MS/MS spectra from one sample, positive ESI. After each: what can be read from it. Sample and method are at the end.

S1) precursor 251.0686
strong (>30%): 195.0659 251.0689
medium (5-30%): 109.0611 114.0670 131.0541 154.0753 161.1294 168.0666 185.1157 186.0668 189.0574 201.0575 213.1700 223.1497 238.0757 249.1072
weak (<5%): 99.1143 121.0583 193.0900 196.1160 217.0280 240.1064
Composition C14H12NaO3+; not identified further. Another ion of the same compound would help confirm this. RT 9.9 min.

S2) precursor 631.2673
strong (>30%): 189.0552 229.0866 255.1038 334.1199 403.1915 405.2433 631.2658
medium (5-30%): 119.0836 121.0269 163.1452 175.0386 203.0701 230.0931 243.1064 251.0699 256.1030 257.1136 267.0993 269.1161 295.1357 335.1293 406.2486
Unassigned. RT 9.8 min.

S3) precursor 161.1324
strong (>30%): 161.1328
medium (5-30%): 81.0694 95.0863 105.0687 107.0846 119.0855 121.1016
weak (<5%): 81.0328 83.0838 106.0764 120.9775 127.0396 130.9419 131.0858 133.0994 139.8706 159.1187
Composition C12H17+; not identified further. A better scan would help confirm this. RT 10.0 min.

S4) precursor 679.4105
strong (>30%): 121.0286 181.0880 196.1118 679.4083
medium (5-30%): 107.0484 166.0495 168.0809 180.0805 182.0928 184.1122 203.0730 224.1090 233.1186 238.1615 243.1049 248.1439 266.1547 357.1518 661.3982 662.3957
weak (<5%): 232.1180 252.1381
Neutral losses: H2O to 661.3982. RT 10.0 min.

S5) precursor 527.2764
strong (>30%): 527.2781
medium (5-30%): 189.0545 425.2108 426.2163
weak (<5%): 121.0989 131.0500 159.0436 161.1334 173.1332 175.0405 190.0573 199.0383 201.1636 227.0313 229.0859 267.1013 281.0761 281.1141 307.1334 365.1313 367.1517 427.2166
Low-mass fragments fit 173.1332 C13H17+, 161.1334 C12H17+. RT 10.1 min.

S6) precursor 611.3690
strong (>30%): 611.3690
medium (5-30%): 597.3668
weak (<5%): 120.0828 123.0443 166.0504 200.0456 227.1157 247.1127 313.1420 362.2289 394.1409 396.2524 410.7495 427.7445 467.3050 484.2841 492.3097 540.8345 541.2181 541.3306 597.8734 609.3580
Low-mass fragments fit 123.0443 C7H7O2+. RT 10.0 min.

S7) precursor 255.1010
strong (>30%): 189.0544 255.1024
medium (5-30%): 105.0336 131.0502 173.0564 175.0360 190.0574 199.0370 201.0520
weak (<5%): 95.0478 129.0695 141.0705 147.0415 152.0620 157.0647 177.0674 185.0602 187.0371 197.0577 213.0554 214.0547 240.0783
Composition C16H15O3+; not identified further. A better scan would help confirm this. RT 9.7 min.

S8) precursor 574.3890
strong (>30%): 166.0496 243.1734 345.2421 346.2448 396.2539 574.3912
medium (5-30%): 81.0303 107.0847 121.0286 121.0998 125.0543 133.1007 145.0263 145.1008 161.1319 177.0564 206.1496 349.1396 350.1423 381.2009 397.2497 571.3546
Low-mass fragments fit 161.1319 C12H17+, 145.1008 C11H13+, 133.1007 C10H13+, 107.0847 C8H11+. RT 10.0 min.

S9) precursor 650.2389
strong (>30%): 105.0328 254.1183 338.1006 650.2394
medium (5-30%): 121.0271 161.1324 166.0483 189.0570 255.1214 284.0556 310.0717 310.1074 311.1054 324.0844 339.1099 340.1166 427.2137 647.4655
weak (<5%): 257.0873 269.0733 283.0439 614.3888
Best ion formula, uncertain: C38H36NO9+. A better scan would help confirm this. Estimated probability 0.88. RT 10.1 min.
Annotated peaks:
  105.0328 C7H5O+
  161.1324 C12H17+
  254.1183 C16H16NO2+
  257.0873 C8H17O9+
  283.0439 C12H11O8+
  284.0556 C15H10NO5+
  310.0717 C17H12NO5+
  310.1074 C18H16NO4+
  311.1054 C22H15O2+
  338.1006 C19H16NO5+
  339.1099 C19H17NO5+•
  340.1166 C19H18NO5+
  650.2394 precursor

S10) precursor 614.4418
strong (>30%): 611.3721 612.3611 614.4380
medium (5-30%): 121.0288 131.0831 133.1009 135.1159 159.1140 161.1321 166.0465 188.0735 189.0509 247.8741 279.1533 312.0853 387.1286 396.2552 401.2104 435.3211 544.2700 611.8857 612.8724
Low-mass fragments fit 161.1321 C12H17+, 133.1009 C10H13+. RT 10.0 min.

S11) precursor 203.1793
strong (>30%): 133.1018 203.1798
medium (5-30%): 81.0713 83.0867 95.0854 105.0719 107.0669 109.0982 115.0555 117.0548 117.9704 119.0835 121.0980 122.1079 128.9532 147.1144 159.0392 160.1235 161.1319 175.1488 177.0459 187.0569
Composition C15H23+; not identified further. RT 10.0 min.

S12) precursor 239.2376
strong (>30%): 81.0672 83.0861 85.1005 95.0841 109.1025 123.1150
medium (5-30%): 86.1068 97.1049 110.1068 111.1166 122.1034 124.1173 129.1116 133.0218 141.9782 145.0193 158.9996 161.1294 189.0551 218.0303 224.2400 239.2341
Best ion formula, uncertain: C16H31O+. Much of the strong signal is not assigned to this ion. RT 9.9 min.

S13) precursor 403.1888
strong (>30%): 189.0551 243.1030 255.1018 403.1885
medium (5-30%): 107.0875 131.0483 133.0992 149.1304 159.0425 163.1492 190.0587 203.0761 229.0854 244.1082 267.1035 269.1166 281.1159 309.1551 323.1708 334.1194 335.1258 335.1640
Ion C24H28NaO4+, likely [M+Na]+ of C24H28O4; structure open. Another ion of the same compound would help confirm this. Estimated probability 0.72. RT 10.0 min.
Annotated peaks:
  131.0483 C9H7O+
  159.0425 C8H8NaO2+
  189.0551 C11H9O3+
  229.0854 C14H13O3+
  243.1030 C15H15O3+
  255.1018 C16H15O3+
  269.1166 C17H17O3+
  334.1194 C19H19NaO4+•
  335.1258 C19H20NaO4+ (loss of C5H8)
  335.1640 C22H23O3+ (loss of C2H5NaO)
  403.1885 precursor

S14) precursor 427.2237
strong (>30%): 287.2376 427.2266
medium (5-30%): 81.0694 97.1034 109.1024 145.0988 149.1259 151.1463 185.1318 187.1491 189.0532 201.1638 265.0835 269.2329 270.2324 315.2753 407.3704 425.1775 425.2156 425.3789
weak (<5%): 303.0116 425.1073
Low-mass fragments fit 81.0694 C6H9+. RT 10.0 min.

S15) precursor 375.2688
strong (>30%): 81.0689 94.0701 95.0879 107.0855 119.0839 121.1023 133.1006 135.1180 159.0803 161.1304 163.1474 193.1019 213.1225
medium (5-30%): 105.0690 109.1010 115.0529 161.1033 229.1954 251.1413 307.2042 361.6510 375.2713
Tentative formulas, best first: C27H35O+ (score 0.56, explains 53%). If C27H35O+: assigned ions: 307.2042 C22H27O+, 229.1954 C17H25+, 193.1019 C15H13+, 163.1474 C12H19+, 159.0803 C11H11O+, 133.1006 C10H13+, 109.1010 C8H13+, 107.0855 C8H11+, 105.0690 C8H9+, 81.0689 C6H9+. RT 9.8 min.

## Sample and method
Sample origin: Citrus sinensis
Mass spectrometer: maXis 4G
Preparation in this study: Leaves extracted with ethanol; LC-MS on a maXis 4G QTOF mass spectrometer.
Extract: ethanol
Method: maXis 4G LC-MS
Material: leaf
Dataset: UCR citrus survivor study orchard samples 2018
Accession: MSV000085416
